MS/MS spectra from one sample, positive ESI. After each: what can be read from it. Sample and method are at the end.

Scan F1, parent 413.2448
413.2421; 999 (precursor) / 311.1752; 218 (C19H23N2O2+) / 254.1749; 108 (C14H24NO3+) / 160.0755; 78 (C10H10NO+) / 129.0716; 33
-> Best ion formula, uncertain: C24H33N2O4+. This scan alone may not settle the call. Eluted at 5.7 min.

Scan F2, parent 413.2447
413.2436; 999 (precursor) / 311.1755; 141 (C19H23N2O2+) / 254.1751; 128 (C14H24NO3+) / 160.0758; 50 (C10H10NO+) / 357.1825; 31 (C20H25N2O4+ (C4H8 lost)) / 152.1072; 16 (C9H14NO+)
313.1899; 15 (C19H25N2O2+) / 182.1184; 12 (C10H16NO2+) / 139.9651; 10 / 301.8311; 10 / 332.1763; 10 / 296.3415; 9
-> Best ion formula, uncertain: C24H33N2O4+. Eluted at 5.5 min.

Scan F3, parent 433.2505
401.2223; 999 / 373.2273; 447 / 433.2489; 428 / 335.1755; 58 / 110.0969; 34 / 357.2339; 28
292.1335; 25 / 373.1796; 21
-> Ranked ion formulas (unconfirmed): C27H33N2O3+ (100% of fragment height). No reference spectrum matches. Eluted at 5.6 min.

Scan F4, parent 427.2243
427.2229; 999 (precursor) / 158.0964; 539 (C11H12N+) / 367.2014; 486 (C22H27N2O3+ (C2H4O2 lost)) / 139.1458; 61 / 395.1604; 60 / 117.9724; 56
65.0341; 53 / 65.9396; 42
-> [M+H]+ of C24H30N2O5; best candidate, uncertain: Vindorosine, CCC12C=CCN3CCC4(c5ccccc5N(C)C4C(O)(C(=O)OC)C1OC(C)=O)C32. Eluted at 5.5 min.
Possible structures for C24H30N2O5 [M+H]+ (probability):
  Vindorosine, CCC12C=CCN3CCC4(c5ccccc5N(C)C4C(O)(C(=O)OC)C1OC(C)=O)C32: 0.57
  other: 0.43

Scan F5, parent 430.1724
127.0391; 999 (C6H7O3+) / 145.0496; 593 (C6H9O4+) / 85.0290; 572 (C4H5O2+) / 105.0186; 356 (C3H5O4+) / 159.0289; 305 (C6H7O5+) / 231.0499; 236 (C9H11O7+)
109.0287; 217 (C6H5O2+) / 97.0288; 198 (C5H5O2+) / 99.0446; 91 (C5H7O2+) / 248.0763; 76 (C9H14NO7+) / 108.0446; 72 / 87.0081; 67 (C3H3O3+)
69.0341; 67 (C4H5O+) / 189.0914; 66 (C12H13O2+) / 147.0286; 52 (C5H7O5+) / 81.0342; 48 (C5H5O+) / 213.0392; 47 (C9H9O6+) / 126.0551; 41
-> [M+NH4]+ of C19H24O10; a weak lead is C=CCc1ccc(OC2OC(COC(=O)CC(=O)O)C(O)C(O)C2O)c(OC)c1 or something close to it. Eluted at 5.5 min.
Possible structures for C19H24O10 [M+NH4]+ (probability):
  C=CCc1ccc(OC2OC(COC(=O)CC(=O)O)C(O)C(O)C2O)c(OC)c1: 0.26
  other: 0.74

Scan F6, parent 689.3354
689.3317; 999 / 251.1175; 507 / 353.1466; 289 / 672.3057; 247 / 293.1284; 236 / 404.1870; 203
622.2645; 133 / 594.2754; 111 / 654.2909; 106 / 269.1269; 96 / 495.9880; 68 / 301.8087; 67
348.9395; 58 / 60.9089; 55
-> Ranked ion formulas (unconfirmed): C41H45N4O6+ (66% of fragment height). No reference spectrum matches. Eluted at 5.6 min.

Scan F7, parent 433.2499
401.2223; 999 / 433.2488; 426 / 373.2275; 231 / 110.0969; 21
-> Ranked ion formulas (unconfirmed): C27H33N2O3+ (77% of fragment height). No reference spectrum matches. Eluted at 5.8 min.

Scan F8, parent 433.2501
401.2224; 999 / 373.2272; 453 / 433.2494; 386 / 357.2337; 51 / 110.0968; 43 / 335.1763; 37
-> Ranked ion formulas (unconfirmed): C27H33N2O3+ (93% of fragment height). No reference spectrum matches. Eluted at 5.6 min.

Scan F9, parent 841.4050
572.2755; 999 (C33H38N3O6+) / 781.3804; 711 (C44H53N4O9+ (C2H4O2 lost)) / 357.1818; 277 (C20H25N2O4+) / 222.1110; 185 / 669.3857; 131 / 144.0802; 124 (C10H10N+)
667.3654; 120 / 167.0700; 89 (C9H11O3+) / 810.4368; 81 / 512.2500; 78 (C25H38NO10+) / 546.2413; 76 (C34H32N3O4+) / 572.1947; 74 (C32H30NO9+)
721.3423; 63 / 407.1965; 58 (C24H27N2O4+) / 502.2099; 56 / 517.9808; 55 / 297.1578; 55 / 347.1715; 53
-> [M+H]+ of C46H56N4O11; a weak lead is CCC(=O)C(O)C1CN(C=O)CCc2c([nH]c3ccccc23)C(C(=O)OC)(c2cc3c(cc2OC)N(C)C2C(O)(C(=O)OC)C(OC(C)=O)C4(CC)C=CCN5CCC32C54)C1 or something close to it. Eluted at 5.8 min.
Possible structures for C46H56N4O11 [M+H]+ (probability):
  CCC(=O)C(O)C1CN(C=O)CCc2c([nH]c3ccccc23)C(C(=O)OC)(c2cc3c(cc2OC)N(C)C2C(O)(C(=O)OC)C(OC(C)=O)C4(CC)C=CCN5CCC32C54)C1: 0.33
  CCC1(O)CC2CC(C(=O)OC)(c3cc4c(cc3OC)N(C=O)C3C(O)(C(=O)OC)C(OC(C)=O)C5(CC)C=CCN6CCC43C65)c3[nH]c4ccccc4c3CC[N+]([O-])(C2)C1: 0.05
  CCC1(O)CN2CCc3c([nH]c4ccccc34)C(C(=O)OC)(c3cc4c(cc3OC)N(C=O)C3C(O)(C(=O)OC)C(OC(C)=O)C5(CC)C=CCN6CCC43C65)CC(C2)C1O: 0.04
  CCC(O)CC1CN(C=O)CCc2c([nH]c3ccccc23)C(C(=O)OC)(c2cc3c(cc2OC)N(C=O)C2C(O)(C(=O)OC)C(OC(C)=O)C4(CC)C=CCN5CCC32C54)C1: 0.03
  other: 0.55

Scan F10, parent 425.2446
425.2433; 999 (precursor) / 323.1753; 770 (C20H23N2O2+) / 294.1487; 261 (C19H20NO2+) / 263.1543; 148 (C18H19N2+) / 280.1331; 122 (C18H18NO2+) / 170.0965; 121 (C12H12N+)
291.1490; 95 (C19H19N2O+) / 351.1701; 86 (C21H23N2O3+ (C4H10O lost)) / 166.0864; 41 (C9H12NO2+) / 306.1490; 38 (C20H20NO2+) / 264.1621; 25 / 180.1020; 25
202.0858; 24 / 266.1176; 24 / 158.0964; 23 / 268.1335; 22 / 144.0808; 21 / 247.1358; 20
-> Ion C25H33N2O4+, likely [M+H]+ of C25H32N2O4; structure open. Eluted at 6.0 min.

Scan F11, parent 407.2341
407.2331; 999 (precursor) / 375.2067; 628 (C24H27N2O2+ (CH4O lost)) / 347.2118; 217 (C23H27N2O+ (C2H4O2 lost)) / 266.1183; 175 (C17H16NO2+) / 124.1123; 72 (C8H14N+) / 336.7710; 71
305.1656; 70 (C20H21N2O+) / 284.1280; 46 (C17H18NO3+) / 336.7366; 44 / 152.1073; 41 (C9H14NO+) / 317.1620; 35 / 175.7885; 32
343.2180; 30 (C24H27N2+ (CH2O2 + H2O lost)) / 62.9994; 29 / 290.1116; 29 / 163.9106; 28 / 63.9535; 26
-> Best ion formula, uncertain: C25H31N2O3+. Eluted at 6.0 min.

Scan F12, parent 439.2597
439.2617; 999 (precursor) / 337.1910; 472 (C21H25N2O2+) / 409.2115; 108 (C24H29N2O4+ (C2H6 lost)) / 365.1855; 96 (C22H25N2O3+ (C4H10O lost)) / 305.1638; 73 (C20H21N2O+) / 418.2203; 32
379.2029; 29 (C23H27N2O3+ (C3H8O lost)) / 280.1341; 25 (C18H18NO2+) / 388.2091; 19 / 409.7160; 19 / 333.1611; 15 / 277.1700; 15
294.1515; 14 / 263.1538; 13 / 287.0140; 12 / 372.1748; 12 / 418.7305; 11 / 430.2198; 11
-> Ion C26H35N2O4+, likely [M+H]+ of C26H34N2O4; structure open. Eluted at 5.7 min.
Possible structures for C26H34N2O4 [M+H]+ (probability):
  COC(=O)C1=C2Nc3ccccc3C23CCN2CCCC(C(C)OC(=O)CC(C)C)(C1)C23: 0.40
  CCC(C)C(=O)OC(C)C12CCCN3CCC4(C(=C(C(=O)OC)C1)Nc1ccccc14)C32 (in silico): 0.03
  other: 0.57

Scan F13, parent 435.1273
435.1308; 999 (precursor) / 391.1366; 478 (C18H24NaO8+ (CO2 lost)) / 167.0698; 164 (C9H11O3+) / 233.0802; 158 (C13H13O4+) / 181.0486; 142 / 165.0908; 105 (C10H13O2+)
271.0422; 96 (C9H12NaO8+) / 259.9171; 84 / 109.0289; 77 (C6H5O2+) / 185.2205; 75 / 113.8866; 75 / 187.0515; 73
84.0027; 68
-> Ion C19H24NaO10+, likely [M+Na]+ of C19H24O10; structure open. This scan alone may not settle the call. Eluted at 5.5 min.
Possible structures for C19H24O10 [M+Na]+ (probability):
  C=CCc1ccc(OC2OC(COC(=O)CC(=O)O)C(O)C(O)C2O)c(OC)c1: 0.40
  other: 0.60

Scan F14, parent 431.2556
138.0914; 999 (C8H12NO+) / 212.1645; 876 (C12H22NO2+) / 252.1018; 398 / 357.1807; 338 (C20H25N2O4+ (C4H10O lost)) / 270.1123; 321 (C16H16NO3+) / 226.1074; 226 (C11H16NO4+)
198.1125; 179 (C10H16NO3+) / 431.2545; 175 (precursor) / 339.1703; 167 / 214.0865; 104 (C13H12NO2+) / 238.0860; 104 / 132.0808; 89 (C9H10N+)
168.1017; 83 (C9H14NO2+) / 340.1542; 68 / 322.1440; 64 / 307.1447; 55 / 140.1070; 54 (C8H14NO+) / 325.1557; 47
-> Ion C24H35N2O5+, likely [M+H]+ of C24H34N2O5; structure open. Eluted at 5.8 min.

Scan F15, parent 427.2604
353.1858; 999 (C21H25N2O3+ (C4H10O lost)) / 409.2482; 439 (C25H33N2O3+ (H2O lost)) / 335.1758; 143 / 427.2582; 117 (precursor) / 293.1655; 67 (C19H21N2O+) / 336.7727; 65
252.1013; 62 (C16H14NO2+) / 251.1542; 57 (C17H19N2+) / 336.8352; 46 / 351.1714; 39 / 162.8169; 38 / 341.0648; 37
171.0913; 36 / 356.1786; 35 / 395.2350; 35 / 333.3342; 31 / 336.4155; 30 / 81.9759; 26
-> Ion C25H35N2O4+, likely [M+H]+ of C25H34N2O4; structure open. Eluted at 6.0 min.

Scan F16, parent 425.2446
425.2432; 999 (precursor) / 323.1752; 559 (C20H23N2O2+) / 294.1488; 200 (C19H20NO2+) / 351.1701; 134 (C21H23N2O3+ (C4H10O lost)) / 263.1541; 110 (C18H19N2+) / 170.0963; 88 (C12H12N+)
280.1330; 85 (C18H18NO2+) / 291.1492; 69 (C19H19N2O+) / 166.0859; 31 (C9H12NO2+) / 306.1496; 22 (C20H20NO2+) / 180.1018; 19 / 268.1328; 19
158.0963; 17 / 202.0862; 16 / 156.0809; 15 / 266.1172; 15 / 264.1611; 15 / 144.0808; 14
-> Ion C25H33N2O4+, likely [M+H]+ of C25H32N2O4; structure open. Eluted at 6.1 min.

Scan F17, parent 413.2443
413.2436; 999 (precursor) / 311.1752; 183 (C19H23N2O2+) / 254.1749; 173 (C14H24NO3+) / 160.0756; 94 (C10H10NO+) / 152.1066; 21 (C9H14NO+) / 336.7148; 16
336.7523; 10 / 381.1783; 10 / 124.1128; 8 (C8H14N+) / 175.1951; 7 / 82.8694; 6
-> Best ion formula, uncertain: C24H33N2O4+. Eluted at 5.7 min.

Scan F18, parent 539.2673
251.1542; 999 (C17H19N2+) / 539.2647; 336 (precursor) / 335.1751; 260 (C21H23N2O2+) / 170.0963; 139 (C12H12N+) / 507.2392; 70 (C31H31N4O3+ (CH4O lost)) / 353.1487; 64 (C20H21N2O4+)
188.0704; 60 (C11H10NO2+) / 144.0806; 59 (C10H10N+) / 303.1481; 49 (C20H19N2O+) / 249.1386; 47 (C17H17N2+) / 166.0866; 40 / 463.2464; 37
171.0913; 26 / 222.1271; 25 / 434.2231; 22
-> Ion C32H35N4O4+, likely [M+H]+ of C32H34N4O4; structure open. Eluted at 6.0 min.
Possible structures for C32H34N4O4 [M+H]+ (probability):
  CC=C1CN2CCc3c([nH]c4ccccc34)C2CC1C(C(=O)OC)C1NC(C(=O)O)Cc2c1[nH]c1ccccc21 (in silico): 0.15
  other: 0.85

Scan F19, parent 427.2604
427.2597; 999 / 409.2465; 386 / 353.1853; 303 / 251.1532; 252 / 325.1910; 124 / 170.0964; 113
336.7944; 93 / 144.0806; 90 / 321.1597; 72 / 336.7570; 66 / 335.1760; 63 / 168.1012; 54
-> Ion C25H35N2O4+, likely [M+H]+ of C25H34N2O4; structure open. Eluted at 5.9 min.

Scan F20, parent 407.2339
407.2329; 999 (precursor) / 375.2067; 611 (C24H27N2O2+ (CH4O lost)) / 266.1176; 204 (C17H16NO2+) / 347.2121; 180 (C23H27N2O+ (C2H4O2 lost)) / 305.1649; 82 (C20H21N2O+) / 124.1120; 67 (C8H14N+)
152.1072; 58 (C9H14NO+) / 379.2375; 52 (C24H31N2O2+ (CO lost)) / 284.1284; 42 (C17H18NO3+) / 345.1605; 41 (C22H21N2O2+ (C3H10O lost)) / 336.7720; 39 / 291.1490; 31 (C19H19N2O+)
292.1318; 31 / 364.1877; 25 / 236.1087; 24 / 262.1233; 23 / 335.1763; 22 / 323.1748; 22
-> Best ion formula, uncertain: C25H31N2O3+. Eluted at 6.0 min.

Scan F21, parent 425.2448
425.2435; 999 (precursor) / 323.1754; 833 (C20H23N2O2+) / 294.1489; 286 (C19H20NO2+) / 263.1539; 143 (C18H19N2+) / 280.1332; 133 (C18H18NO2+) / 170.0965; 128 (C12H12N+)
291.1498; 108 (C19H19N2O+) / 351.1698; 83 (C21H23N2O3+ (C4H10O lost)) / 166.0861; 44 (C9H12NO2+) / 264.1629; 36 / 306.1496; 35 (C20H20NO2+) / 144.0808; 30
266.1181; 28 / 158.0964; 27 / 202.0864; 24 / 247.1367; 24 / 268.1324; 23 / 234.1268; 22
-> Ion C25H33N2O4+, likely [M+H]+ of C25H32N2O4; structure open. Eluted at 6.0 min.

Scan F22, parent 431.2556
138.0914; 999 (C8H12NO+) / 212.1645; 908 (C12H22NO2+) / 252.1018; 422 / 270.1124; 324 (C16H16NO3+) / 357.1805; 309 (C20H25N2O4+ (C4H10O lost)) / 226.1072; 222 (C11H16NO4+)
431.2557; 207 (precursor) / 198.1123; 182 (C10H16NO3+) / 339.1699; 174 / 238.0864; 142 / 214.0865; 113 (C13H12NO2+) / 168.1018; 91 (C9H14NO2+)
132.0808; 84 (C9H10N+) / 340.1534; 67 / 307.1450; 66 / 140.1069; 63 (C8H14NO+) / 322.1434; 57 / 297.1606; 56 (C18H21N2O2+)
-> Ion C24H35N2O5+, likely [M+H]+ of C24H34N2O5; structure open. Eluted at 5.8 min.

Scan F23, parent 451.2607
451.2593; 999 (precursor) / 243.1123; 373 (C14H15N2O2+) / 214.0862; 345 (C13H12NO2+) / 185.1079; 221 (C12H13N2+) / 173.1074; 198 (C11H13N2+) / 144.0809; 156 (C10H10N+)
247.1331; 105 (C15H19O3+) / 229.1222; 100 (C15H17O2+) / 261.1487; 89 (C16H21O3+) / 335.1770; 86 (C21H23N2O2+) / 265.1440; 84 (C15H21O4+) / 203.1447; 61
235.1705; 61 (C15H23O2+) / 419.2342; 59 (C26H31N2O3+ (CH4O lost)) / 161.1331; 55 (C12H17+) / 175.1486; 52 (C13H19+) / 422.2318; 52 (C26H32NO4+ (CH3N lost)) / 221.1540; 44 (C14H21O2+)
-> Best ion formula, uncertain: C27H35N2O4+. This scan alone may not settle the call. Eluted at 5.5 min.

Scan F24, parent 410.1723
245.0920; 999 (C13H13N2O3+) / 120.0810; 759 (C8H10N+) / 166.0863; 384 (C9H12NO2+) / 203.0815; 296 (C11H11N2O2+) / 175.0867; 86 (C10H11N2O+) / 410.1749; 38 (precursor)
351.1722; 27 / 380.1718; 25 / 91.0549; 25 / 130.0652; 24
-> Ion C22H24N3O5+, likely [M+H]+ of C22H23N3O5; structure open. Likely class: Carboxylic acids and derivatives. Eluted at 5.4 min.
Possible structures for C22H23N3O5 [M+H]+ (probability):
  O=C(CC1NC(=O)C(Cc2ccccc2)NC1=O)NC(Cc1ccccc1)C(=O)O (in silico): 0.17
  other: 0.83

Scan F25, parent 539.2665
251.1542; 999 (C17H19N2+) / 539.2644; 419 (precursor) / 335.1749; 294 (C21H23N2O2+) / 170.0965; 170 (C12H12N+) / 507.2383; 106 (C31H31N4O3+ (CH4O lost)) / 249.1379; 74 (C17H17N2+)
188.0708; 63 (C11H10NO2+) / 144.0807; 59 (C10H10N+) / 353.1475; 48 / 251.1273; 47 (C14H19O4+) / 303.1488; 44 (C20H19N2O+) / 166.0858; 33
463.2469; 32 / 171.0921; 30 / 401.2004; 29 / 434.2224; 29 / 88.9340; 26 / 142.1553; 26
-> Ion C32H35N4O4+, likely [M+H]+ of C32H34N4O4; structure open. Eluted at 6.0 min.
Possible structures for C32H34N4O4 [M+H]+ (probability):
  CC=C1CN2CCc3c([nH]c4ccccc34)C2CC1C(C(=O)OC)C1NC(C(=O)O)Cc2c1[nH]c1ccccc21 (in silico): 0.15
  other: 0.85

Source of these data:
Sample origin: Catharanthus
Instrument: Orbitrap Fusion
Study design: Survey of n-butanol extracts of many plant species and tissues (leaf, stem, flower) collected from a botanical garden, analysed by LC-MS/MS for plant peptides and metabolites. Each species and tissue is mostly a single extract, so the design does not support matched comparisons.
Setting: botanical garden, adult live plants
Material: leaf
Title: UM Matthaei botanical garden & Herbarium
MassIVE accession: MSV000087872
